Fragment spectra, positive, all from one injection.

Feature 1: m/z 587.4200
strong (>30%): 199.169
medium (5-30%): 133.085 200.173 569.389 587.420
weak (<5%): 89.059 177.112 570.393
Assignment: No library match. Tentative formulas, best first: C30H59N4O5S+ 0.12. tR 5.6 min.

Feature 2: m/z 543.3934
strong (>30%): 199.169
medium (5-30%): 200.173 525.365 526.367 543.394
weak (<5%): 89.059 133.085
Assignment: [2M+H]+ of C18H25NO; a weak lead is 2-Nonylquinolin-4(1h)-One, CCCCCCCCCc1cc(=O)c2ccccc2[nH]1 or something close to it. This ion alone may not settle the call. tR 5.6 min.
Peaks: 199.169 = C12H23O2+ | 543.394 = C36H51N2O2+ (precursor)

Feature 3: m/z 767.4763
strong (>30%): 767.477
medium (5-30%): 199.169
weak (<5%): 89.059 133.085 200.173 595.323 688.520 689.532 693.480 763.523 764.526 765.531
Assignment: Tentatively CCCCCCCCCC(=O)OCCOCCOCCOCCOCCOCCOCCOCCOCCOCCOCCOCCOCCO (C36H72O15, [M+Na]+). tR 5.6 min.

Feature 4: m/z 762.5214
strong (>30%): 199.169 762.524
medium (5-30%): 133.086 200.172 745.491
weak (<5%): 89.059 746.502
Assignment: Likely CCCCCCCCCC(=O)OCCOCCOCCOCCOCCOCCOCCOCCOCCOCCOCCOCCOCCO (C36H72O15, [M+NH4]+). Class: Fatty Acyls. tR 5.6 min.
Structure candidates for C36H72O15 [M+NH4]+, most likely first: CCCCCCCCCC(=O)OCCOCCOCCOCCOCCOCCOCCOCCOCCOCCOCCOCCOCCO: 0.73 | other: 0.27
Peaks: 89.059 = C4H9O2+ from *CCOCCO | 133.086 = C6H13O3+ from *CCOCCOCCO | 199.169 = C12H23O2+ from *CCOC(=O)CCCCCCCCC | 745.491 = C36H73O15+ (loss of NH3) | 762.524 = C36H76NO15+ (precursor)

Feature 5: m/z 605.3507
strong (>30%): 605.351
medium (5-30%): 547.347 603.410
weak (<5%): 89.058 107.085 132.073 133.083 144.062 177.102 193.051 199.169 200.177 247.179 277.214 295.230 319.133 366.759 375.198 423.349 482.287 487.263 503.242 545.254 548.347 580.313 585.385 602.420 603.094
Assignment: Tentative composition C28H54NaO12+. A better scan would help confirm this. tR 5.7 min.

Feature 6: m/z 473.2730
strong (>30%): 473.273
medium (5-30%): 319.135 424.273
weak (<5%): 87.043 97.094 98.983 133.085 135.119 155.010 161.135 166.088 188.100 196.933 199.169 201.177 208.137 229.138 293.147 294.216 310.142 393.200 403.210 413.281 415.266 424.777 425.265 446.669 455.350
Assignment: Composition C22H42NaO9+; not identified further. A better scan would help confirm this. tR 5.7 min.

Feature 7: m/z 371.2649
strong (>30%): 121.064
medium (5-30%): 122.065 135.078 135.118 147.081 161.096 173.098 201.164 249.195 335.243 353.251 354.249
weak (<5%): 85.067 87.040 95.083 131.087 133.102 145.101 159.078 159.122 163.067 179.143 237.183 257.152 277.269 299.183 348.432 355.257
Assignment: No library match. Tentative formulas, best first: C18H35N4O4+ 0.15. tR 5.7 min.

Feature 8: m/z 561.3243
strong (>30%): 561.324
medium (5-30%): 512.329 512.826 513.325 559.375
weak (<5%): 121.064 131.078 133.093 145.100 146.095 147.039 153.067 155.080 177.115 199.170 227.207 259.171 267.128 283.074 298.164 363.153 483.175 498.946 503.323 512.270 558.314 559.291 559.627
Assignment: Composition C26H50NaO11+; not identified further. A better scan would help confirm this. tR 5.7 min.

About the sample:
Species: Homo sapiens
Mass spectrometer: maXis impact HD
Study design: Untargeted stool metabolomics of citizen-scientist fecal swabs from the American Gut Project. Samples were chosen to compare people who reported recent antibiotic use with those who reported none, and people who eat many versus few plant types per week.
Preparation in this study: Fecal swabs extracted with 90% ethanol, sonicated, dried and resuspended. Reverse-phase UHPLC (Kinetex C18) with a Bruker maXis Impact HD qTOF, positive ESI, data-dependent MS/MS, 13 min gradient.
Extract: 90% ethanol-water
Method: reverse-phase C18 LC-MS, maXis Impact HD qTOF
Material: stool (fecal swab)
Project: American Gut Phase 1 - Metabolomics
